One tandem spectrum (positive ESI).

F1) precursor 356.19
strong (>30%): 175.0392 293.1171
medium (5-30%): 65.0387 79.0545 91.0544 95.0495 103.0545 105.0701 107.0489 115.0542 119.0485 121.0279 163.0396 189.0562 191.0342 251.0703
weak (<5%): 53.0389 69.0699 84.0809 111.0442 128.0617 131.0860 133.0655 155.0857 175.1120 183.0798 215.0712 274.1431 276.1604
Fragments with one fitting formula: 115.0542 C9H7+, 107.0489 C7H7O+, 105.0701 C8H9+, 103.0545 C8H7+, 95.0495 C6H7O+, 91.0544 C7H7+, 79.0545 C6H7+, 65.0387 C5H5+. It comes off at 3.8 min.

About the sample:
Source: Homo sapiens
Acquired on: Q Exactive
Smoking: ExSmoker
Material: urine
Method: pHILIC, Q Exactive, positive mode MS/MS
Extract: chloroform/methanol/water (1:3:1)
Clinical group: resistant hypertension patients
Title: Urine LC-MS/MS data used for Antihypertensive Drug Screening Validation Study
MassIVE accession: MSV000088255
